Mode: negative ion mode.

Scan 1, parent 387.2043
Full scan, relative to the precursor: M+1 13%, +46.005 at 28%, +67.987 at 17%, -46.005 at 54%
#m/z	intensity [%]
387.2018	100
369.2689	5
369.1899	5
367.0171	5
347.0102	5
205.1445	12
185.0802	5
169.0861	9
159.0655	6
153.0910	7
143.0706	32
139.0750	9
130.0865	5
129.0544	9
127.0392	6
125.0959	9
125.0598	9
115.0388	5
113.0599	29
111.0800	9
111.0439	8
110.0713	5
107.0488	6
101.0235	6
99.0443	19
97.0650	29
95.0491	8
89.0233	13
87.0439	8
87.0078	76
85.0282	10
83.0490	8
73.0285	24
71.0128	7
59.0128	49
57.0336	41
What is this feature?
Tentative formulas, best first: C20H27N4O4- (score 0.89, explains 93%). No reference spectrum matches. RT = 1.3 min

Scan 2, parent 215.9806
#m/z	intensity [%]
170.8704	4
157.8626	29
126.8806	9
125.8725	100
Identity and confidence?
Likely inorganic or metal-containing ion. The spectrum may be mixed. RT = 0.3 min

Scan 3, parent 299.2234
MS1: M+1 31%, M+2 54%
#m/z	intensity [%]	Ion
299.2234	100	C17H31O4- (precursor)
281.2126	62	C17H29O3-
278.9853	13
259.0005	3
237.2224	40
112.9846	6
97.0646	2
87.0077	4
60.9156	4
Annotation?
Ion formula probably C17H31O4-. The call may need more than this one scan. RT = 1.9 min.
Structure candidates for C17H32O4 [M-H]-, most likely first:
- Heptadecanedioic acid, O=C(O)CCCCCCCCCCCCCCCC(=O)O: 31%
- not listed: 69%

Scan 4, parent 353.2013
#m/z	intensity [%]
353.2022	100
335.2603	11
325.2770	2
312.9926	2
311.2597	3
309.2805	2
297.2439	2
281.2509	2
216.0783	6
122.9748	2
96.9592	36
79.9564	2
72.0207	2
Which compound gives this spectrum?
Ion formula probably C16H33O6S-. This ion alone may not settle the call. The spectrum may be mixed. RT = 2.1 min

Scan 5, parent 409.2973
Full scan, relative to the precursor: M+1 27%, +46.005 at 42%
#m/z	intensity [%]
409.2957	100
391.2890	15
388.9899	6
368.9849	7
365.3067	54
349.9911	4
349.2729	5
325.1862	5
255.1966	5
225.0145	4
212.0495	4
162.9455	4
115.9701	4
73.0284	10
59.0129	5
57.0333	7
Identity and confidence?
Losses from the precursor: H2O to 391.2890. Tentative formulas, best first: C24H41O5- (score 0.83, explains 23%). If right, neutral C24H42O5, [M-H]-. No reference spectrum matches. RT = 1.8 min

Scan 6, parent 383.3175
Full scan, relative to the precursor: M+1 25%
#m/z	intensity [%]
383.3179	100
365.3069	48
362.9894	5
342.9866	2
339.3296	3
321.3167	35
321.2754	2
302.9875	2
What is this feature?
Tentative formulas, best first: C23H43O4- (score 0.93, explains 47%). If right, neutral C23H44O4, [M-H]-. If C23H43O4-: peaks explained: 365.3069 C23H41O3-, 339.3296 C22H43O2-, 321.3167 C22H41O-. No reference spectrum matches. RT = 3.5 min

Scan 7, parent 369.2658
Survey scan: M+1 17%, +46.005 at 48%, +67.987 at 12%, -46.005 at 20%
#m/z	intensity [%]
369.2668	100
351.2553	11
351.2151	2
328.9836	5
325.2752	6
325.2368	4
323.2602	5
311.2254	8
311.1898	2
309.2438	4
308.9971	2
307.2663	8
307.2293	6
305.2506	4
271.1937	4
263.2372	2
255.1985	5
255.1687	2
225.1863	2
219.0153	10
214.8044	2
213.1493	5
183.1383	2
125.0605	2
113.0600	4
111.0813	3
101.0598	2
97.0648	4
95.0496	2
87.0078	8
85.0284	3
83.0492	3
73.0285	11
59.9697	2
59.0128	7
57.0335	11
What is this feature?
Ion formula probably C21H37O5-. RT = 1.5 min

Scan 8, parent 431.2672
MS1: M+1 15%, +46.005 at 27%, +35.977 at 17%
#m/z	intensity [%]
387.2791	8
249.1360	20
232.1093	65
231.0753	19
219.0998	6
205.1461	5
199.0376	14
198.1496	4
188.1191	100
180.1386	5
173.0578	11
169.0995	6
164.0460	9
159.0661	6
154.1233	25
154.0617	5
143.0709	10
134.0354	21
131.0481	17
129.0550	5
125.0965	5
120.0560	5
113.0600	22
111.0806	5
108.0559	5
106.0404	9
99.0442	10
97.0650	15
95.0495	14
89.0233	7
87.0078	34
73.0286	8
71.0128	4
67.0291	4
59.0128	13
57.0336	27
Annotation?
Low-mass fragments fit 173.0578 C6H9N2O4-, 169.0995 C8H13N2O2-. Formula: undetermined. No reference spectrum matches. RT = 1.2 min

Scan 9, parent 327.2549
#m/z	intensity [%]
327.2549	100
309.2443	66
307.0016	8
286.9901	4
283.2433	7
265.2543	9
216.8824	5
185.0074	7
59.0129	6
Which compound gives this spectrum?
Losses from the precursor: H2O to 309.2443. Tentative formulas, best first: C19H35O4- (score 0.96, explains 33%). If right, neutral C19H36O4, [M-H]-. If C19H35O4-: assigned ions: 309.2443 C19H33O3-, 265.2543 C18H33O-. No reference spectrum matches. The spectrum may be mixed. RT = 2.3 min

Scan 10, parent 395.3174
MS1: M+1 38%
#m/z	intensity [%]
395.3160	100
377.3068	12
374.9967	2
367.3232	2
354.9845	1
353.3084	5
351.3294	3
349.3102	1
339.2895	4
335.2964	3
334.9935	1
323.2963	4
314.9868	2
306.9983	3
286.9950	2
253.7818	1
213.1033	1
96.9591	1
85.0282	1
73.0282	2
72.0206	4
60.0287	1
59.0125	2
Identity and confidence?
Losses from the precursor: CO to 367.3232, C2H2O to 353.3084, CO2 to 351.3294, C2H4O2 to 335.2964. Tentative formulas, best first: C24H43O4- (score 0.90, explains 39%). If C24H43O4-: fragments: 377.3068 C24H41O3-, 367.3232 C23H43O3-, 353.3084 C22H41O3-, 351.3294 C23H43O2-, 335.2964 C22H39O2-, 323.2963 C21H39O2-. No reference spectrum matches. RT = 3.1 min

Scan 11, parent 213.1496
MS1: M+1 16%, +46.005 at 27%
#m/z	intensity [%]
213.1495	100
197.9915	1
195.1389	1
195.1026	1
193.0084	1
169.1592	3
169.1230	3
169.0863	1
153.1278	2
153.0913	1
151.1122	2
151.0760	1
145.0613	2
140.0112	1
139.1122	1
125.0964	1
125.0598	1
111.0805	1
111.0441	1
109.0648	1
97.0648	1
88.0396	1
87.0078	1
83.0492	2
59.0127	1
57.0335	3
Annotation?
Ion formula probably C12H21O3-. RT = 1.4 min

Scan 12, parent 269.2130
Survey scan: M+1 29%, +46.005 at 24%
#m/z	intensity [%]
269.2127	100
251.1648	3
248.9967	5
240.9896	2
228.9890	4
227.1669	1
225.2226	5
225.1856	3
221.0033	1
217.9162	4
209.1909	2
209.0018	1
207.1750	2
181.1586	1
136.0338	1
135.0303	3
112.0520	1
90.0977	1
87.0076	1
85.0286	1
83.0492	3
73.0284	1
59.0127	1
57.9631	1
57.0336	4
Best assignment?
Losses from the precursor: C3H6 to 227.1669. Formula: undetermined. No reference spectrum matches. RT = 1.6 min

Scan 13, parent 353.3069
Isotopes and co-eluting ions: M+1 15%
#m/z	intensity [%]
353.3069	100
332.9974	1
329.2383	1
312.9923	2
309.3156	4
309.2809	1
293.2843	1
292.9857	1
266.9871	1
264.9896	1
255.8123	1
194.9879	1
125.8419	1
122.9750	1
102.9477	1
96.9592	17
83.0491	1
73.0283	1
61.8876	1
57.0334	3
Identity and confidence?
Ion C22H41O3-, likely [M-H]- of C22H42O3; structure open. RT = 3.5 min

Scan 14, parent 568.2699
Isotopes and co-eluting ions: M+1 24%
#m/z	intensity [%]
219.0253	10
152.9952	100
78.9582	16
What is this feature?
Tentative formulas, best first: C27H42N3O8S- (score 0.30, explains 65%). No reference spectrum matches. RT = 2.4 min

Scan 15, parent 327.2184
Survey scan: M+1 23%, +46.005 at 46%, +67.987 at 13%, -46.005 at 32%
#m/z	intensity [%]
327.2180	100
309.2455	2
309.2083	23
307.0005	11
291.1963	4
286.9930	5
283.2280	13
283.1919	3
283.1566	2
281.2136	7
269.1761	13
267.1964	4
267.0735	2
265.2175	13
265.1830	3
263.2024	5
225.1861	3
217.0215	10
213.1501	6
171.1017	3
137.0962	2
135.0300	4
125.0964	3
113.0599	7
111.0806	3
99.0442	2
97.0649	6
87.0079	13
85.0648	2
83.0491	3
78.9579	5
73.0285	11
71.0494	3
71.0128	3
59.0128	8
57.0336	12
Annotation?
Composition C18H31O5-; not identified further. RT = 1.4 min

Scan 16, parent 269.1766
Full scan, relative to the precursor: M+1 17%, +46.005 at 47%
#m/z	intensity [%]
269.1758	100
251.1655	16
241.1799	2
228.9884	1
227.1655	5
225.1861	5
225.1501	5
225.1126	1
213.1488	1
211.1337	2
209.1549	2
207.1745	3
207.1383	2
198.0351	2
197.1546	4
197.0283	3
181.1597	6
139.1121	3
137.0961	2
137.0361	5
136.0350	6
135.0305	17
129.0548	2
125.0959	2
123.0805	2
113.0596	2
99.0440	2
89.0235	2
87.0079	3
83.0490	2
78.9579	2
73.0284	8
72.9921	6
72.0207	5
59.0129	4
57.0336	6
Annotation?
Ion formula probably C15H25O4-. RT = 1.4 min

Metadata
Sample origin: Danio rerio
MS platform: Thermo Q Exactive HF-X Orbitrap
Run details: material: muscle; time: 4 weeks; method: reversed phase C18, positive/negative switching, lipidomics; genotype: wild type; chromatography: Reversed phase; ACQUITY UPLC BEH C18 (100 x 2.1mm,1.7um)
Dataset: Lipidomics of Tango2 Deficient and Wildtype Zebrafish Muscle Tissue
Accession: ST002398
